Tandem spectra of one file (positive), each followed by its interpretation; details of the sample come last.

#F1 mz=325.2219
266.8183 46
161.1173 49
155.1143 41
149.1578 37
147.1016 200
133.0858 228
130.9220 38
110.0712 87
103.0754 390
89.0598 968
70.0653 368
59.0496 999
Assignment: Small ions: 147.1016 C7H15O3+, 133.0858 C6H13O3+, 110.0712 C5H8N3+, 103.0754 C5H11O2+, 89.0598 C4H9O2+, 70.0653 C4H8N+, 59.0496 C3H7O+. Possible markers: 133.0858 (polyethylene glycol unit), 89.0598 (polyethylene glycol unit), 70.0653 (proline immonium). Formula: undetermined. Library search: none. It comes off at 177 s.

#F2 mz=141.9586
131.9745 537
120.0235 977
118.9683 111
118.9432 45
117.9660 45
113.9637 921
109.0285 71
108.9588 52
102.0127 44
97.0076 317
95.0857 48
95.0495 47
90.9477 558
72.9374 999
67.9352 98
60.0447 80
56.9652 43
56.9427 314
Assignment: Reads as inorganic or metal-containing ion. Estimated probability 0.80. It comes off at 177 s.

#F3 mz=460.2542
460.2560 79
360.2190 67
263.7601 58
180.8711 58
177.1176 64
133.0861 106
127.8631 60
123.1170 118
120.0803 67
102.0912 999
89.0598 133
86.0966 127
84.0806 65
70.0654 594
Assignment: Formula candidates: C22H38NO9+ 0.79. Assuming C22H38NO9+: peaks explained: 133.0861 C6H13O3+, 123.1170 C9H15+, 89.0598 C4H9O2+. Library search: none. It comes off at 185 s.

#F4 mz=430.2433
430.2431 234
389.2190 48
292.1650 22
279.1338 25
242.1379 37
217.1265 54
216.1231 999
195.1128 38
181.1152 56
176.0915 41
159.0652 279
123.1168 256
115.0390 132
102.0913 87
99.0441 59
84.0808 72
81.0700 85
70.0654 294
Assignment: Likely COC(=O)CCC(=O)OCCN1C(C)(C)CC(OC(=O)CCC(=O)OC)CC1(C)C (C21H35NO8, [M+H]+). Estimated probability 0.76. It comes off at 187 s.
Structure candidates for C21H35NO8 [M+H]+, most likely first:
  COC(=O)CCC(=O)OCCN1C(C)(C)CC(OC(=O)CCC(=O)OC)CC1(C)C, p=76%
  none of these, p=24%
Peak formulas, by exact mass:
  m/z 430.2431 C21H36NO8+ precursor
  m/z 216.1231 C10H18NO4+
  m/z 176.0915 C7H14NO4+
  m/z 159.0652 C7H11O4+
  m/z 123.1168 C9H15+
  m/z 115.0390 C5H7O3+
  m/z 102.0913 C5H12NO+
  m/z 99.0441 C5H7O2+
  m/z 84.0808 C5H10N+ tetrahydropyridinium (piperidine type)
  m/z 81.0700 C6H9+
  m/z 70.0654 C4H8N+

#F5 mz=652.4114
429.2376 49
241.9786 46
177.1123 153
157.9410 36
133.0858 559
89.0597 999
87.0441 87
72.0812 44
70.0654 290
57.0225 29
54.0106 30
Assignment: Tentative composition C28H62NO15+. Estimated probability 0.90. It comes off at 188 s.
Peak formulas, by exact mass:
  m/z 241.9786 C4H4NO11+
  m/z 177.1123 C8H17O4+
  m/z 133.0858 C6H13O3+
  m/z 89.0597 C4H9O2+
  m/z 87.0441 C4H7O2+

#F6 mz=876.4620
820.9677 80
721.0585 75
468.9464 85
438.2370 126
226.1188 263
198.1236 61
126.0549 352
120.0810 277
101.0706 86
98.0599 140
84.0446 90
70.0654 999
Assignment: Tentative composition C44H62N9O10+. Estimated probability 0.66. It comes off at 183 s.
Peak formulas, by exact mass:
  m/z 226.1188 C10H16N3O3+
  m/z 198.1236 C9H16N3O2+
  m/z 126.0549 C6H8NO2+
  m/z 120.0810 C8H10N+
  m/z 101.0706 C4H9N2O+
  m/z 98.0599 C5H8NO+
  m/z 84.0446 C4H6NO+
  m/z 70.0654 C4H8N+

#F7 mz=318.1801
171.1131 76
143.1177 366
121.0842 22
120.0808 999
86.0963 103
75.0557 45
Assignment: Small ions: 171.1131 C8H15N2O2+, 143.1177 C7H15N2O+, 120.0808 C8H10N+, 86.0963 C5H12N+. Possible markers: 120.0808 (phenylalanine immonium). Formula candidates: C17H24N3O3+ 0.49. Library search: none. It comes off at 200 s.

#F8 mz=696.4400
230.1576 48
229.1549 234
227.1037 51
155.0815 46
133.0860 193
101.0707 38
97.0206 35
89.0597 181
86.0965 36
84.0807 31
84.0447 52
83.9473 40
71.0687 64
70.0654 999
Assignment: Tentative composition C30H66NO16+. A better scan would help confirm this. Estimated probability 0.75. It comes off at 193 s.
Peak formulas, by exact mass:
  m/z 133.0860 C6H13O3+
  m/z 89.0597 C4H9O2+

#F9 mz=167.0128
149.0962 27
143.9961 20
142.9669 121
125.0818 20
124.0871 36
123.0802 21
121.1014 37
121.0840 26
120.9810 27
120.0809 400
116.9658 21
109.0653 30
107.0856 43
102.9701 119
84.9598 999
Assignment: Reads as calcium adduct ion (CaC5H7N2O2+). Estimated probability 0.86. It comes off at 181 s.

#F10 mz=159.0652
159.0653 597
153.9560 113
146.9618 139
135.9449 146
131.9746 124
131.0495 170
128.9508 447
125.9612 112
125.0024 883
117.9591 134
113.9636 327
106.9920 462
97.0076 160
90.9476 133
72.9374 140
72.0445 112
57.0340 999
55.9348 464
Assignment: Tentative composition C7H11O4+. A better scan would help confirm this. It comes off at 189 s.

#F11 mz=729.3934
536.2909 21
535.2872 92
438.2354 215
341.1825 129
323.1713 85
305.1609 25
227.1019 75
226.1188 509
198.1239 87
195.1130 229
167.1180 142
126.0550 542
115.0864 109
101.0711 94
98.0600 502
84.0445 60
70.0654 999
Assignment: Likely formula C35H52N8O9 ([M+H]+, ion C35H53N8O9+). Likely class: Polypeptides. Estimated probability 0.89. It comes off at 197 s.
Structure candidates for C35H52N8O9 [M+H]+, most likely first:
  NC(=O)CCC(NC(=O)C1CCCN1C(=O)C1CCCN1C(=O)C1CCCN1C(=O)C1CCCN1C(=O)C1CCCN1)C(=O)N1CCCC1C(=O)O (in silico), p=15%
  none of these, p=85%
Peak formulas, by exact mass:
  m/z 535.2872 C25H39N6O7+ (C10H14N2O2 lost)
  m/z 438.2354 C20H32N5O6+
  m/z 227.1019 C10H15N2O4+
  m/z 226.1188 C10H16N3O3+
  m/z 198.1239 C9H16N3O2+
  m/z 195.1130 C10H15N2O2+
  m/z 167.1180 C9H15N2O+
  m/z 126.0550 C6H8NO2+
  m/z 115.0864 C5H11N2O+
  m/z 101.0711 C4H9N2O+
  m/z 98.0600 C5H8NO+
  m/z 84.0445 C4H6NO+
  m/z 70.0654 C4H8N+

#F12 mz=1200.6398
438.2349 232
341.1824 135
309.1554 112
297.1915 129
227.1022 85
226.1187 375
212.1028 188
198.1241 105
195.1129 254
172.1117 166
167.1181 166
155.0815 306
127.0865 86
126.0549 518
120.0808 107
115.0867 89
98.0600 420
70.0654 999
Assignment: Tentative composition C59H86N13O14+. Estimated probability 0.53. It comes off at 196 s.
Peak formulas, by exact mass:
  m/z 227.1022 C10H15N2O4+
  m/z 226.1187 C10H16N3O3+
  m/z 212.1028 C9H14N3O3+
  m/z 198.1241 C9H16N3O2+
  m/z 195.1129 C10H15N2O2+
  m/z 172.1117 C12H14N+
  m/z 167.1181 C9H15N2O+
  m/z 155.0815 C7H11N2O2+
  m/z 127.0865 C6H11N2O+
  m/z 126.0549 C6H8NO2+
  m/z 120.0808 C8H10N+
  m/z 115.0867 C5H11N2O+
  m/z 98.0600 C5H8NO+
  m/z 70.0654 C4H8N+

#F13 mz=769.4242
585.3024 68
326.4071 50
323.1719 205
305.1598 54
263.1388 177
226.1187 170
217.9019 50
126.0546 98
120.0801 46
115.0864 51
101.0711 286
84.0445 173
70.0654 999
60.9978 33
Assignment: Likely formula C38H56N8O9 ([M+H]+, ion C38H57N8O9+). Estimated probability 0.82. It comes off at 192 s.
Peak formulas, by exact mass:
  m/z 585.3024 C29H41N6O7+ (C9H16N2O2 lost)
  m/z 263.1388 C14H19N2O3+
  m/z 226.1187 C10H16N3O3+
  m/z 126.0546 C6H8NO2+
  m/z 120.0801 C8H10N+
  m/z 115.0864 C5H11N2O+
  m/z 101.0711 C4H9N2O+
  m/z 84.0445 C4H6NO+
  m/z 70.0654 C4H8N+

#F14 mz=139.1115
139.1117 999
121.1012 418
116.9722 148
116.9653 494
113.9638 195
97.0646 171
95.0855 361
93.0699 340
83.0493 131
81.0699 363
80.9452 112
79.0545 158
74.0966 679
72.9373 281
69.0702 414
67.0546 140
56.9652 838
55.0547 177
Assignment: The ion is C9H15O+. It comes off at 200 s.

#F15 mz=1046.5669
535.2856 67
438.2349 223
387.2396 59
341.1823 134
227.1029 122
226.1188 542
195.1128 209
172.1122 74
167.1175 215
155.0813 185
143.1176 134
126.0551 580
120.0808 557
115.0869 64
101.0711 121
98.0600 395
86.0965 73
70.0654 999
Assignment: Small ions: 172.1122 C12H14N+, 126.0551 C6H8NO2+, 120.0808 C8H10N+, 115.0869 C5H11N2O+, 101.0711 C4H9N2O+, 98.0600 C5H8NO+, 86.0965 C5H12N+, 70.0654 C4H8N+. Possible markers: 120.0808 (phenylalanine immonium), 70.0654 (proline immonium). Formula: undetermined. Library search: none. It comes off at 197 s.

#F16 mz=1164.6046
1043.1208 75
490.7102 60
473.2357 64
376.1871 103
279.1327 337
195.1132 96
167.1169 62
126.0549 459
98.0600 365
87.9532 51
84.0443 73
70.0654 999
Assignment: Small ions: 126.0549 C6H8NO2+, 98.0600 C5H8NO+, 84.0443 C4H6NO+, 70.0654 C4H8N+. Possible markers: 70.0654 (proline immonium). Formula: undetermined. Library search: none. It comes off at 199 s.

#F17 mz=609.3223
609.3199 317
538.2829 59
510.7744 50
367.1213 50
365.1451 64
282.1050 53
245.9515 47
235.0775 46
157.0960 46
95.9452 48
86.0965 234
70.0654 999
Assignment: Tentative composition C28H45N6O9+. Another ion of the same compound would help confirm this. Estimated probability 0.67. It comes off at 168 s.
Peak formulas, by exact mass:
  m/z 609.3199 C28H45N6O9+ precursor
  m/z 367.1213 C10H19N6O9+
  m/z 365.1451 C16H21N4O6+
  m/z 282.1050 C7H16N5O7+
  m/z 86.0965 C5H12N+
  m/z 70.0654 C4H8N+

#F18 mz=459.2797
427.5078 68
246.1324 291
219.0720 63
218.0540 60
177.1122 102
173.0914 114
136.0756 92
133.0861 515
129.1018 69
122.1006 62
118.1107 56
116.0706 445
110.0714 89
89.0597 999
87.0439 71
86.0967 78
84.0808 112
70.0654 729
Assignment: Small ions: 173.0914 C7H13N2O3+, 136.0756 C8H10NO+, 133.0861 C6H13O3+, 116.0706 C5H10NO2+, 110.0714 C5H8N3+, 89.0597 C4H9O2+, 87.0439 C4H7O2+, 86.0967 C5H12N+, 84.0808 C5H10N+, 70.0654 C4H8N+. Possible markers: 133.0861 (polyethylene glycol unit), 89.0597 (polyethylene glycol unit), 70.0654 (proline immonium). Formula: undetermined. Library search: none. It comes off at 167 s.

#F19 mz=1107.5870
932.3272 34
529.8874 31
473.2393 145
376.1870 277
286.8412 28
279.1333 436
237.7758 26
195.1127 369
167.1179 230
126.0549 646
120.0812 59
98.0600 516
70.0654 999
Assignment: Small ions: 167.1179 C9H15N2O+, 126.0549 C6H8NO2+, 120.0812 C8H10N+, 98.0600 C5H8NO+, 70.0654 C4H8N+. Possible markers: 70.0654 (proline immonium). Formula: undetermined. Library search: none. It comes off at 190 s.

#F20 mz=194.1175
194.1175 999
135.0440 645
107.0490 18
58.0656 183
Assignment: [M]+ of C11H16NO2; best candidate, uncertain: (4-carboxyphenyl)methyl-trimethylazanium, C[N+](C)(C)Cc1ccc(C(=O)O)cc1. Estimated probability 0.58. It comes off at 193 s.
Structure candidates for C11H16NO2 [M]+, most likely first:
  (4-carboxyphenyl)methyl-trimethylazanium, C[N+](C)(C)Cc1ccc(C(=O)O)cc1, p=58%
  (3-carboxyphenyl)methyl-trimethylazanium, C[N+](C)(C)Cc1cccc(C(=O)O)c1, p=6%
  none of these, p=36%
Peak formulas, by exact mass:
  m/z 194.1175 C11H16NO2+ precursor
  m/z 135.0440 C8H7O2+ (C3H9N lost)
  m/z 58.0656 C3H8N+ (C8H8O2 lost)

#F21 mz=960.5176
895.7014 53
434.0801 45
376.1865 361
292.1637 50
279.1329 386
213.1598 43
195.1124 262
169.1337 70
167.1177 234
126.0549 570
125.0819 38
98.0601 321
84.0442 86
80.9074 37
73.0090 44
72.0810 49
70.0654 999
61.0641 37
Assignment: Tentative composition C49H70N9O11+. Estimated probability 0.58. It comes off at 172 s.
Peak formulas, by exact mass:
  m/z 292.1637 C11H18N9O+
  m/z 279.1329 C14H19N2O4+
  m/z 213.1598 C11H21N2O2+
  m/z 195.1124 C10H15N2O2+
  m/z 169.1337 C9H17N2O+
  m/z 167.1177 C9H15N2O+
  m/z 126.0549 C6H8NO2+
  m/z 98.0601 C5H8NO+
  m/z 84.0442 C4H6NO+
  m/z 72.0810 C4H10N+
  m/z 70.0654 C4H8N+

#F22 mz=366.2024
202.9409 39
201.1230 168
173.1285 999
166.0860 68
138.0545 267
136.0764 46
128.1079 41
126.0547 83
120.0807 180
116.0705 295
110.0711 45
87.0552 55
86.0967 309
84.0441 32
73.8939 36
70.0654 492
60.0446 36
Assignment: [M+H]+ of C18H27N3O5; a weak lead is Ser-Leu-Phe, CC(C)CC(NC(=O)C(N)CO)C(=O)NC(Cc1ccccc1)C(=O)O or something close to it. Estimated probability 0.52. It comes off at 182 s.
Structure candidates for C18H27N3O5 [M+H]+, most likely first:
  Ser-Ile-Phe, CCC(C)C(NC(=O)C(N)CO)C(=O)NC(Cc1ccccc1)C(=O)O, p=23%
  Ser-Leu-Phe, CC(C)CC(NC(=O)C(N)CO)C(=O)NC(Cc1ccccc1)C(=O)O, p=13%
  none of these, p=64%
Peak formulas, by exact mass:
  m/z 201.1230 C9H17N2O3+ (C9H11NO2 lost)
  m/z 173.1285 C8H17N2O2+ (C10H11NO3 lost)
  m/z 166.0860 C9H12NO2+
  m/z 138.0545 C7H8NO2+
  m/z 136.0764 C8H10NO+
  m/z 128.1079 C7H14NO+
  m/z 126.0547 C6H8NO2+
  m/z 120.0807 C8H10N+
  m/z 116.0705 C5H10NO2+
  m/z 110.0711 C5H8N3+
  m/z 87.0552 C3H7N2O+
  m/z 86.0967 C5H12N+
  m/z 70.0654 C4H8N+

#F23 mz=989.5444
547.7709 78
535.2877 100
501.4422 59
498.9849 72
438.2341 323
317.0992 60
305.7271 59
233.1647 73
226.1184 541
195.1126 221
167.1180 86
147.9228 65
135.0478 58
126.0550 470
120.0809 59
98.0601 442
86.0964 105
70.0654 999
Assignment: Tentative composition C50H73N10O11+. Estimated probability 0.58. It comes off at 188 s.
Peak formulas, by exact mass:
  m/z 501.4422 C32H57N2O2+
  m/z 233.1647 C14H21N2O+
  m/z 226.1184 C10H16N3O3+
  m/z 195.1126 C10H15N2O2+
  m/z 167.1180 C9H15N2O+
  m/z 126.0550 C6H8NO2+
  m/z 120.0809 C8H10N+
  m/z 98.0601 C5H8NO+
  m/z 86.0964 C5H12N+
  m/z 70.0654 C4H8N+

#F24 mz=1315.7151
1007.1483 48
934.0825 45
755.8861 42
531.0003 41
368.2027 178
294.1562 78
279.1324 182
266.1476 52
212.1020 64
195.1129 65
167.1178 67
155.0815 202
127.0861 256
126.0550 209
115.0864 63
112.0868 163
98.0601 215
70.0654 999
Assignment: Small ions: 167.1178 C9H15N2O+, 155.0815 C7H11N2O2+, 126.0550 C6H8NO2+, 115.0864 C5H11N2O+, 112.0868 C5H10N3+, 98.0601 C5H8NO+, 70.0654 C4H8N+. Possible markers: 70.0654 (proline immonium). Formula: undetermined. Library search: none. It comes off at 170 s.

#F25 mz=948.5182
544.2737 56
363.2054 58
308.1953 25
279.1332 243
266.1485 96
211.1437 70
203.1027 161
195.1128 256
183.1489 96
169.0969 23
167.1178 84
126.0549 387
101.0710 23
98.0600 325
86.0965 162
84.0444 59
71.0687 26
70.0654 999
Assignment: Small ions: 167.1178 C9H15N2O+, 126.0549 C6H8NO2+, 98.0600 C5H8NO+, 86.0965 C5H12N+, 84.0444 C4H6NO+, 70.0654 C4H8N+. Possible markers: 86.0965 (leucine or isoleucine immonium), 70.0654 (proline immonium). Formula: undetermined. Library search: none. It comes off at 174 s.

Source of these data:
Organism or sample type: Homo sapiens
Instrument: Q Exactive
Extract: 80% methanol
Material: saliva
Time: 19:00 h
Data set: SEED - Saliva Dataset
Keywords: saliva, human, SEED
